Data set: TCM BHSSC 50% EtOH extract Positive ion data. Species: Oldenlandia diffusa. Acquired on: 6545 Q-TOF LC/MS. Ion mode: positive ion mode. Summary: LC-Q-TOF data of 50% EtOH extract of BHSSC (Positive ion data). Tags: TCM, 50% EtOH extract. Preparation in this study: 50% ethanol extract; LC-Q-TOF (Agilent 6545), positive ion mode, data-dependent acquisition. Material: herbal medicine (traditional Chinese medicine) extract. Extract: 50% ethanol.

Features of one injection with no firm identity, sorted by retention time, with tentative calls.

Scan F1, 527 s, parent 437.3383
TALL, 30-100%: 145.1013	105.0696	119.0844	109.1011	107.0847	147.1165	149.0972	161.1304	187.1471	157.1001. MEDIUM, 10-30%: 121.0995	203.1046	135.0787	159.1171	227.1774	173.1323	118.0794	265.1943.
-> Fragments with one fitting formula: 173.1323 C13H17+, 159.1171 C12H15+, 147.1165 C11H15+, 145.1013 C11H13+, 109.1011 C8H13+, 105.0696 C8H9+. Tentative formulas, best first: C30H45O2+ 0.19.

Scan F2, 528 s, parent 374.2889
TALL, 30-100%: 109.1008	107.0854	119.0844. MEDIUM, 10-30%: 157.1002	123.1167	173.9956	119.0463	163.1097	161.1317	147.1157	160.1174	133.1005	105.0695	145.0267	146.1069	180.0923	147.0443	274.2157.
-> Tentative composition C20H40NO5+.
Assigned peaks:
105.0695 C8H9+
107.0854 C8H11+
109.1008 C8H13+
119.0844 C9H11+
123.1167 C9H15+
147.0443 C9H7O2+
147.1157 C11H15+
157.1002 C12H13+
161.1317 C12H17+
274.2157 C18H28NO+
Candidates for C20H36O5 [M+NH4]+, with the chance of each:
PGF1alpha (LMFA03010137), CCCCCC(O)C=CC1C(O)CC(O)C1CCCCCCC(=O)O 18%
not listed 82%

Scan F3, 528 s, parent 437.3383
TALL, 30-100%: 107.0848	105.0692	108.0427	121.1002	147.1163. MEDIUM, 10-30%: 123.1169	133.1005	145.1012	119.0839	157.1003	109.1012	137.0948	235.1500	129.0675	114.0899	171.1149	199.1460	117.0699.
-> Fragments with one fitting formula: 147.1163 C11H15+, 145.1012 C11H13+, 123.1169 C9H15+, 117.0699 C9H9+, 109.1012 C8H13+. Tentative formulas, best first: C25H45N2O4+ 0.37.

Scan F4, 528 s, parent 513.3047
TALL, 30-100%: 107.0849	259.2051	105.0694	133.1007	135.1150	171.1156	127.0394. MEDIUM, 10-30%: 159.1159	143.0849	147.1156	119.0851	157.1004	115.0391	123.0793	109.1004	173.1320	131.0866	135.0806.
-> Tentative composition C27H45O9+.
Assigned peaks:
105.0694 C8H9+
107.0849 C8H11+
109.1004 C8H13+
115.0391 C5H7O3+
119.0851 C9H11+
123.0793 C8H11O+
127.0394 C6H7O3+
135.0806 C9H11O+
135.1150 C10H15+
143.0849 C11H11+
147.1156 C11H15+
157.1004 C12H13+
159.1159 C12H15+
171.1156 C13H15+
173.1320 C13H17+
259.2051 C18H27O+

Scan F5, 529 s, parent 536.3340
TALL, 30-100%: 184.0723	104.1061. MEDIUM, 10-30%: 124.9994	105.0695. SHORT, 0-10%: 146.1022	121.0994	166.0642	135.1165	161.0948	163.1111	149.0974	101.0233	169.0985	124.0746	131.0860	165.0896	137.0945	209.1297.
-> Tentative composition C26H51NO8P+. Class: Glycerophospholipids.
Assigned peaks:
101.0233 C4H5O3+
104.1061 C5H14NO+
105.0695 C8H9+
124.0746 C7H10NO+
124.9994 C2H6O4P+
131.0860 C10H11+
135.1165 C10H15+
137.0945 C9H13O+
161.0948 C11H13O+
163.1111 C11H15O+
165.0896 C10H13O2+
166.0642 C12H8N+
169.0985 C6H18O3P+
184.0723 C5H15NO4P+
209.1297 C9H22O3P+

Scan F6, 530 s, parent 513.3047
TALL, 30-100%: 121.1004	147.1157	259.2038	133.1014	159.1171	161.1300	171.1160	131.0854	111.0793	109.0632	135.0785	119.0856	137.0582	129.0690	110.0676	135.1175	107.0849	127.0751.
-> Tentative composition C27H45O9+.
Assigned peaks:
107.0849 C8H11+
109.0632 C7H9O+
111.0793 C7H11O+
119.0856 C9H11+
127.0751 C7H11O2+
129.0690 C10H9+
131.0854 C10H11+
135.0785 C9H11O+
135.1175 C10H15+
137.0582 C8H9O2+
147.1157 C11H15+
159.1171 C12H15+
171.1160 C13H15+
259.2038 C18H27O+

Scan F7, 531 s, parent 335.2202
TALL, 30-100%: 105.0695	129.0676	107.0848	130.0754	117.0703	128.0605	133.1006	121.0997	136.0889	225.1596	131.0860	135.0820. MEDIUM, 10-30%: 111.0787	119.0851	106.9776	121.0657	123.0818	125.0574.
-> Ion C20H31O4+, likely [M+H]+ of C20H30O4; structure open.
Assigned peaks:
105.0695 C8H9+
107.0848 C8H11+
111.0787 C7H11O+
117.0703 C9H9+
119.0851 C9H11+
121.0657 C8H9O+
131.0860 C10H11+

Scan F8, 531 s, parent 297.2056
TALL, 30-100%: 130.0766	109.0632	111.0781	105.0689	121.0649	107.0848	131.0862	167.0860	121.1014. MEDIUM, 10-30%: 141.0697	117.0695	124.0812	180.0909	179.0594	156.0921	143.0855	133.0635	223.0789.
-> Tentative composition C17H29O4+. This ion alone may not settle the call.
Assigned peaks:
105.0689 C8H9+
107.0848 C8H11+
109.0632 C7H9O+
117.0695 C9H9+
121.0649 C8H9O+
131.0862 C10H11+
133.0635 C9H9O+
141.0697 C11H9+
143.0855 C11H11+

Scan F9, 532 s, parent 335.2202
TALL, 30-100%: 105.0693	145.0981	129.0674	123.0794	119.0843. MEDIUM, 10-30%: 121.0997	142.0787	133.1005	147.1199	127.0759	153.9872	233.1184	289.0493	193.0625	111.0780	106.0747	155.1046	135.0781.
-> Ion C20H31O4+, likely [M+H]+ of C20H30O4; structure open. Some main peaks are unassigned, so the spectrum may be mixed.

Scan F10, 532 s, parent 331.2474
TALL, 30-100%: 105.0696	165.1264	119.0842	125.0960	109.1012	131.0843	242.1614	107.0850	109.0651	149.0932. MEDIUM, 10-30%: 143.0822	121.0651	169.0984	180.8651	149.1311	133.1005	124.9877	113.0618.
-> Tentative formulas, best first: C18H35O5+ 0.60. The first would be C18H34O5 as [M+H]+. If C18H35O5+: fragment formulas: 165.1264 C11H17O+, 149.1311 C11H17+, 131.0843 C10H11+, 125.0960 C8H13O+, 121.0651 C8H9O+, 119.0842 C9H11+, 109.1012 C8H13+, 109.0651 C7H9O+, 107.0850 C8H11+, 105.0696 C8H9+.

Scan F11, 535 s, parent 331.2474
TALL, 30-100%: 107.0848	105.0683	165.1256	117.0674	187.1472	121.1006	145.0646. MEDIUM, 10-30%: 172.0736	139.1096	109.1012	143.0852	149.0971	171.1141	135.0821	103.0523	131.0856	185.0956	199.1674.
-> Fragments with one fitting formula: 143.0852 C11H11+, 131.0856 C10H11+, 109.1012 C8H13+. Tentative formulas, best first: C18H35O5+ 0.33.

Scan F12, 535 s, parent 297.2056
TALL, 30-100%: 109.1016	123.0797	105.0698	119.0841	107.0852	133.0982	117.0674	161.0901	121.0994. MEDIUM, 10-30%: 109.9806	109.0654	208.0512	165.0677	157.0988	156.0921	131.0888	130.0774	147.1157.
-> Tentative composition C17H29O4+.
Assigned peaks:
105.0698 C8H9+
107.0852 C8H11+
109.0654 C7H9O+
109.1016 C8H13+
119.0841 C9H11+
123.0797 C8H11O+
147.1157 C11H15+

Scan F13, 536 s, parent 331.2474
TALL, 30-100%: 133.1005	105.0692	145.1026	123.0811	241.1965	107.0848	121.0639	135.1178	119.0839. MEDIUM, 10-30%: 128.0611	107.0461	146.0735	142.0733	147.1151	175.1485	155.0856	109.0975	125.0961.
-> Fragments with one fitting formula: 123.0811 C8H11O+.

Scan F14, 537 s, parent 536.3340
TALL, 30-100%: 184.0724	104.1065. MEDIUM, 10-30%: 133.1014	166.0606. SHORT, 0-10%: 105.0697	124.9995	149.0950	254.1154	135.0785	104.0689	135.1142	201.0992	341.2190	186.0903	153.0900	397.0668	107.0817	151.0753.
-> A weak lead: LPC 18:2;O, C26H50NO8P, [M+H]+.
Assigned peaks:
104.0689 C4H10NO2+
104.1065 C5H14NO+
105.0697 C8H9+
124.9995 C2H6O4P+
149.0950 C10H13O+
151.0753 C9H11O2+
153.0900 C9H13O2+
184.0724 C5H15NO4P+
186.0903 C12H12NO+

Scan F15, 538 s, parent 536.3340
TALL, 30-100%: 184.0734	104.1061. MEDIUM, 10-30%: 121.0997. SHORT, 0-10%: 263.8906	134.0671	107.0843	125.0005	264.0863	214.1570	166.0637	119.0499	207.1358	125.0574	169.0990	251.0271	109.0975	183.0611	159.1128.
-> Tentative composition C26H51NO8P+. Class: Glycerophospholipids.
Assigned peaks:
104.1061 C5H14NO+
107.0843 C8H11+
119.0499 C8H7O+
125.0005 C2H6O4P+
166.0637 C12H8N+
169.0990 C6H18O3P+
207.1358 C13H19O2+
214.1570 C15H20N+
264.0863 C13H14NO5+

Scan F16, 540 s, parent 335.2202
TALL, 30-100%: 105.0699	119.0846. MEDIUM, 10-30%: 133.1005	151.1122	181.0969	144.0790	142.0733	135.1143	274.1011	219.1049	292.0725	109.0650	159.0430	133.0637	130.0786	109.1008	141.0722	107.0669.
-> Ion C20H31O4+, likely [M+H]+ of C20H30O4; structure open.
Assigned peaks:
105.0699 C8H9+
109.0650 C7H9O+
109.1008 C8H13+
119.0846 C9H11+
133.0637 C9H9O+
151.1122 C10H15O+
159.0430 C10H7O2+
Candidates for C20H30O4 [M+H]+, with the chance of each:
11-epi-sinulariolide, C=C1C(=O)OC2(C)CCC1CC1OC1(C)CCC=C(C)CCC2O 17%
C=C1C(=O)OC2C(C)CCCC(C)=CCCC(C)(O)C3CC1C2O3 4%
not listed 79%

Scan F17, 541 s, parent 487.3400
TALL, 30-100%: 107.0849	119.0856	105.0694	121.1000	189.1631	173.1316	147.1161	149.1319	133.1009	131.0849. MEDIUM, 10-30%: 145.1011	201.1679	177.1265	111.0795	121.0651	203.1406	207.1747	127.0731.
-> Ion C30H47O5+, likely [M+H]+ of C30H46O5; structure open.
Assigned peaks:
105.0694 C8H9+
107.0849 C8H11+
111.0795 C7H11O+
119.0856 C9H11+
121.0651 C8H9O+
131.0849 C10H11+
145.1011 C11H13+
147.1161 C11H15+
149.1319 C11H17+
173.1316 C13H17+
177.1265 C12H17O+
189.1631 C14H21+
203.1406 C14H19O+
207.1747 C14H23O+

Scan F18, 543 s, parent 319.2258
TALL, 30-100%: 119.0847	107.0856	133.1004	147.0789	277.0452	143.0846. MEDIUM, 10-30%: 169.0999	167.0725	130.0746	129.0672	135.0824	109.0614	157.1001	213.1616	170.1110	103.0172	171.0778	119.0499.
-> Ion C20H31O3+, likely [M+H]+ of C20H30O3; structure open.
Assigned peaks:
107.0856 C8H11+
119.0499 C8H7O+
119.0847 C9H11+
143.0846 C11H11+
147.0789 C10H11O+
157.1001 C12H13+
169.0999 C13H13+
213.1616 C16H21+

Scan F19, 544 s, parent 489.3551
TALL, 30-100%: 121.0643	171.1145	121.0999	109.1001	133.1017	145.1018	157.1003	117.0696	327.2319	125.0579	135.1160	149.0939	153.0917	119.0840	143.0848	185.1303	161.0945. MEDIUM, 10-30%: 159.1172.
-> Tentative composition C30H49O5+.
Assigned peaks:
109.1001 C8H13+
117.0696 C9H9+
119.0840 C9H11+
121.0643 C8H9O+
125.0579 C7H9O2+
135.1160 C10H15+
143.0848 C11H11+
145.1018 C11H13+
153.0917 C9H13O2+
157.1003 C12H13+
159.1172 C12H15+
161.0945 C11H13O+
185.1303 C14H17+
327.2319 C22H31O2+

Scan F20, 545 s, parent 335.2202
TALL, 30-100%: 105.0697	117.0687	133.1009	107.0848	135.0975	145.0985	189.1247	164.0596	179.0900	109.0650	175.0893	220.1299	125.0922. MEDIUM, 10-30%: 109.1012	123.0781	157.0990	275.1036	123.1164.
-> Ion C20H31O4+, likely [M+H]+ of C20H30O4; structure open. Some main peaks are unassigned, so the spectrum may be mixed.

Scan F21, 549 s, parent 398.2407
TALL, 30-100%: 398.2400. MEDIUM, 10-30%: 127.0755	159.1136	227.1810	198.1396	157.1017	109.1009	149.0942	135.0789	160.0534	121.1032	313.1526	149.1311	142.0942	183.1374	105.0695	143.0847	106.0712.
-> Ion C21H33N3NaO3+, likely [M+Na]+ of C21H33N3O3; structure open. This ion alone may not settle the call.
Assigned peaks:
105.0695 C8H9+
109.1009 C8H13+
127.0755 C7H11O2+
142.0942 C4H13N3NaO+
143.0847 C11H11+
149.1311 C11H17+
157.1017 C12H13+
183.1374 C11H19O2+
313.1526 C16H22N2NaO3+ (C5H11N lost)
398.2400 precursor

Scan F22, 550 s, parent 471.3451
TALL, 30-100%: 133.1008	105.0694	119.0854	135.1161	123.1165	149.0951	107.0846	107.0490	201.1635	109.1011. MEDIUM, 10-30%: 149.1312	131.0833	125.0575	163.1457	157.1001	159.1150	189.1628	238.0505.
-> Tentatively enoxolone, CC1(C(=O)O)CCC2(C)CCC3(C)C(=CC(=O)C4C5(C)CCC(O)C(C)(C)C5CCC43C)C2C1 (C30H46O4, [M+H]+).
Assigned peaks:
105.0694 C8H9+
107.0490 C7H7O+
107.0846 C8H11+
109.1011 C8H13+
119.0854 C9H11+
123.1165 C9H15+
135.1161 C10H15+
149.0951 C10H13O+
149.1312 C11H17+
157.1001 C12H13+
159.1150 C12H15+
189.1628 C14H21+
201.1635 C15H21+
Candidates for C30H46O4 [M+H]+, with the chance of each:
enoxolone, CC1(C(=O)O)CCC2(C)CCC3(C)C(=CC(=O)C4C5(C)CCC(O)C(C)(C)C5CCC43C)C2C1 61%
Orbifomitellic acid, CC(C)=CCCC(C)C1CCC2(C)C3=C(CCC12C)C1(C)CCC(O)C(C)(C(=O)O)C1CC3=O (in silico) 5%
11-Keto-beta-boswellic acid, CC1CCC2(C)CCC3(C)C(=CC(=O)C4C5(C)CCC(O)C(C)(C(=O)O)C5CCC43C)C2C1C 5%
not listed 29%

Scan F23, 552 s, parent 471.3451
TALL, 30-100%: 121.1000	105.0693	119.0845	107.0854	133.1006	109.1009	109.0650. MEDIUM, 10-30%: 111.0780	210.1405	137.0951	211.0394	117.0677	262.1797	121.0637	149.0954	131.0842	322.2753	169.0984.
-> Tentative composition C30H47O4+.
Assigned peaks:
105.0693 C8H9+
107.0854 C8H11+
109.0650 C7H9O+
109.1009 C8H13+
119.0845 C9H11+
121.0637 C8H9O+
131.0842 C10H11+
137.0951 C9H13O+
149.0954 C10H13O+

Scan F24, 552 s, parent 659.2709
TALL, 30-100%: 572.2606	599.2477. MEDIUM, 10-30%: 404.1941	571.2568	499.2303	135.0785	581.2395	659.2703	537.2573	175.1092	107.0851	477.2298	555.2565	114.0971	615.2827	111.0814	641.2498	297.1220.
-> Mass differences fit CO2 to 615.2827, C2H4O2 to 599.2477. Fragments with one fitting formula: 111.0814 C7H11O+, 107.0851 C8H11+.

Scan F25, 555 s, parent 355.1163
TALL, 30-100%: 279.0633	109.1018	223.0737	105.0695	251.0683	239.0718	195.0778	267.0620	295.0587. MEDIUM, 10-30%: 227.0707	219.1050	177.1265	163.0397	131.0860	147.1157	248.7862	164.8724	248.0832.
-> Tentative composition C20H19O6+.
Assigned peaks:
105.0695 C8H9+
109.1018 C8H13+
131.0860 C10H11+
163.0397 C9H7O3+
223.0737 C15H11O2+
227.0707 C14H11O3+
251.0683 C16H11O3+
267.0620 C16H11O4+ (C4H8O2 lost)
279.0633 C17H11O4+ (C3H8O2 lost)
295.0587 C17H11O5+ (C3H8O lost)
Candidates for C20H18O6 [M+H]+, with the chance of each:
CC1(C)Oc2ccc(-c3coc4cc(O)ccc4c3=O)cc2C(O)C1O 22%
not listed 78%
